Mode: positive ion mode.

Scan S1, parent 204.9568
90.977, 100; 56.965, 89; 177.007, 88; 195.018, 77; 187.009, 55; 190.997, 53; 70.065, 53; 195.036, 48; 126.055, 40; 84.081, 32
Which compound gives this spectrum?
No annotation. tR 20 s.

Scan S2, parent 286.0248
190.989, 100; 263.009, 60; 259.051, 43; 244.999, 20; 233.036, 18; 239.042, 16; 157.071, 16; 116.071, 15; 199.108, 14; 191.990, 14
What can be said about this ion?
No annotation. tR 23 s.

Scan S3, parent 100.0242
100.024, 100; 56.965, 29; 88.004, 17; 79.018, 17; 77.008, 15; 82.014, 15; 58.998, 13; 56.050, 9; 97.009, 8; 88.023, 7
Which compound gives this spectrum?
Reads as magnesium adduct ion (MgC2H6NO2+). tR 24 s.

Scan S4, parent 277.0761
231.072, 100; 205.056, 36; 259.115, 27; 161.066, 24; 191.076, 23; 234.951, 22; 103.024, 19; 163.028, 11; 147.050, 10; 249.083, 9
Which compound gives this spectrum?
Neutral losses: CH2O2 to 231.072, C3H2O3 to 191.076. tR 26 s.

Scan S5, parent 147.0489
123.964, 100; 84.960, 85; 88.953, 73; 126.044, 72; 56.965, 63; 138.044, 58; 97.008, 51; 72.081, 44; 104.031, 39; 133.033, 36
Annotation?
No confident match or formula. tR 37 s.

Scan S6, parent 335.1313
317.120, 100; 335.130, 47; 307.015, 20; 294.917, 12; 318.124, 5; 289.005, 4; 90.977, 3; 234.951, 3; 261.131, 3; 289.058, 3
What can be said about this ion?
Neutral losses: H2O to 317.120. Candidate ion formulas, none certain: C18H23O4S+, score 0.36. tR 52 s.

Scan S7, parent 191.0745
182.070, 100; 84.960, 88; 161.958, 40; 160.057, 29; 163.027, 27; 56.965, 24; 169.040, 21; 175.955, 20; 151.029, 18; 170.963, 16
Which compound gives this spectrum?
No confident match or formula. tR 108 s.

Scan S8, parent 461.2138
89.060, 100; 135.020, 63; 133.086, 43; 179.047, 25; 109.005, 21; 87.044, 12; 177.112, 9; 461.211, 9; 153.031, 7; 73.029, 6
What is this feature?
Small ions: 89.060 C4H9O2+, 87.044 C4H7O2+, 73.029 C3H5O2+. Candidate ion formulas, none certain: C23H34NaO8+, score 0.25. tR 135 s.

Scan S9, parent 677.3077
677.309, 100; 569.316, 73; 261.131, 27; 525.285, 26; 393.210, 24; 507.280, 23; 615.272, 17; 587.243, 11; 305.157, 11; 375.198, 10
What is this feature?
Unassigned. tR 158 s.

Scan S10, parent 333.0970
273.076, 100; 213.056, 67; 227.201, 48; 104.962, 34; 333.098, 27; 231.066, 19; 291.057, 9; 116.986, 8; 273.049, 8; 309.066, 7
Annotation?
Best ion formula, uncertain: C17H17O7+. tR 169 s.

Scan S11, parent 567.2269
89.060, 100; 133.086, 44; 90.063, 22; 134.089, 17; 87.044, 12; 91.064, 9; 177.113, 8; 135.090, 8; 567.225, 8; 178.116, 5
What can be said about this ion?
Small ions: 89.060 C4H9O2+, 87.044 C4H7O2+. Candidate ion formulas, none certain: C24H39O15+, score 0.40. tR 173 s.

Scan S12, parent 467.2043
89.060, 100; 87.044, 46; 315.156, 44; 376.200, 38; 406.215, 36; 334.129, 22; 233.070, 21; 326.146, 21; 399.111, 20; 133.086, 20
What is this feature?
Small ions: 89.060 C4H9O2+, 87.044 C4H7O2+. tR 181 s.

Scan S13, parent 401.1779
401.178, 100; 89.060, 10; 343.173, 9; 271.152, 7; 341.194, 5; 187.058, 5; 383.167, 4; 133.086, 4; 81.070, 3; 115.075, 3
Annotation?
Neutral losses: H2O to 383.167. Small ions: 115.075 C6H11O2+, 89.060 C4H9O2+, 81.070 C6H9+. tR 228 s.

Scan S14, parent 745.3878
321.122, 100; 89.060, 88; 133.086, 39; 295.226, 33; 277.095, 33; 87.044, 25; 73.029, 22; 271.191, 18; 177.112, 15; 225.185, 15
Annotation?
Small ions: 89.060 C4H9O2+, 87.044 C4H7O2+, 73.029 C3H5O2+. tR 309 s.

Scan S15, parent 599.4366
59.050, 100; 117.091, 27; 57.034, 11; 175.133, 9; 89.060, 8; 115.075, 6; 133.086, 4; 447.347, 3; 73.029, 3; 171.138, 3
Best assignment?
Tentatively CC(O)COC(C)COC(C)COC(C)COC(C)COCC(C)OCC(C)OCC(C)OCC(C)OCC(C)O or a related isomer (C30H62O11, [M+H]+). Class: Organooxygen compounds. tR 311 s.
Candidates for C30H62O11 [M+H]+, with the chance of each: 30% PPG (10), CC(O)COC(C)COC(C)COC(C)COC(C)COC(C)COC(C)COC(C)COC(C)COC(C)CO; 13% CC(O)COC(C)COC(C)COC(C)COC(C)COCC(C)OCC(C)OCC(C)OCC(C)OCC(C)O; 57% not listed
Annotated peaks: 57.034 = C3H5O+; 59.050 = C3H7O+; 89.060 = C4H9O2+; 115.075 = C6H11O2+; 117.091 = C6H13O2+; 175.133 = C9H19O3+

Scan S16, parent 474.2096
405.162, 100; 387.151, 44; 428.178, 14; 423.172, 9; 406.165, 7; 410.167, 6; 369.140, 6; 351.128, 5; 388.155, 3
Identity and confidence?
Candidate ion formulas, none certain: C18H37NO11P+, score 0.15. tR 313 s.

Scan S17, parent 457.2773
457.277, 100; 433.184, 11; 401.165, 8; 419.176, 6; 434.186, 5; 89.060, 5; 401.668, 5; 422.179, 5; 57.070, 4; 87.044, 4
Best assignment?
Small ions: 89.060 C4H9O2+, 87.044 C4H7O2+, 57.070 C4H9+. tR 334 s.

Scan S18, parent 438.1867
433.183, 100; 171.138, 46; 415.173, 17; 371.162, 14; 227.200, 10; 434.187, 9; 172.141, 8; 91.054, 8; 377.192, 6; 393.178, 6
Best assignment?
Small ions: 171.138 C10H19O2+, 91.054 C7H7+. tR 341 s.

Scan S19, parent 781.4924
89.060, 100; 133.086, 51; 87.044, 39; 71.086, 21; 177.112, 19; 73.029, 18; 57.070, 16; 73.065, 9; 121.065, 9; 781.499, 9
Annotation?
Small ions: 121.065 C8H9O+, 89.060 C4H9O2+, 87.044 C4H7O2+, 73.065 C4H9O+, 73.029 C3H5O2+, 71.086 C5H11+, 57.070 C4H9+. tR 373 s.

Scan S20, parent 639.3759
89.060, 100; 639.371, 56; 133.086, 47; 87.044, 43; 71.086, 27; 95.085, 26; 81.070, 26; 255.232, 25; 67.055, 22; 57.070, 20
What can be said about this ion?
Small ions: 95.085 C7H11+, 89.060 C4H9O2+, 87.044 C4H7O2+, 81.070 C6H9+, 71.086 C5H11+, 67.055 C5H7+, 57.070 C4H9+. tR 442 s.

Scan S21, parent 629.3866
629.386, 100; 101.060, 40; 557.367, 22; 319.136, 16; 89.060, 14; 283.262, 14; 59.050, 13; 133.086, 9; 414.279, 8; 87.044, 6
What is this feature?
Small ions: 101.060 C5H9O2+, 89.060 C4H9O2+, 87.044 C4H7O2+, 59.050 C3H7O+. Candidate ion formulas, none certain: C31H58NaO11+, score 0.24. tR 496 s.

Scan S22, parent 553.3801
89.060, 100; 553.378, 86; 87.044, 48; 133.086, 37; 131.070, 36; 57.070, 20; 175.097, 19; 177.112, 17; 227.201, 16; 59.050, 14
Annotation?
Small ions: 131.070 C6H11O3+, 89.060 C4H9O2+, 87.044 C4H7O2+, 59.050 C3H7O+, 57.070 C4H9+. tR 517 s.

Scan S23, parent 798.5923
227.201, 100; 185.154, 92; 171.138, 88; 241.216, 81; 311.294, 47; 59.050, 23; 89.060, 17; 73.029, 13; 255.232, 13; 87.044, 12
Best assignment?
Small ions: 171.138 C10H19O2+, 89.060 C4H9O2+, 87.044 C4H7O2+, 73.029 C3H5O2+, 59.050 C3H7O+. tR 520 s.

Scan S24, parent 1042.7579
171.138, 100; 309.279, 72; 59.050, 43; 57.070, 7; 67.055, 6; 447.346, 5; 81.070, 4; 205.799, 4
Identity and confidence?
Best ion formula, uncertain: C54H108NO17+. This ion alone may not settle the call. tR 552 s.
Annotated peaks: 57.070 = C4H9+; 59.050 = C3H7O+; 67.055 = C5H7+; 171.138 = C10H19O2+; 309.279 = C20H37O2+; 447.346 = C28H47O4+

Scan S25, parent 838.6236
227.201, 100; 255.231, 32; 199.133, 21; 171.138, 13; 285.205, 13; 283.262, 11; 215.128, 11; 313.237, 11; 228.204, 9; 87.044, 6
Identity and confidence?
Small ions: 171.138 C10H19O2+, 87.044 C4H7O2+. tR 570 s.

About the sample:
Sample origin: Homo sapiens
Acquired on: Q Exactive
Study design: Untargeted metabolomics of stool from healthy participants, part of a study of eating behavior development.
Method: C18 RP-UHPLC, Q Exactive, positive mode
Extract: ethanol-water (9:1)
Material: stool
Clinical group: healthy
Project: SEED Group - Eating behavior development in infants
Keywords: Metabolomics
MassIVE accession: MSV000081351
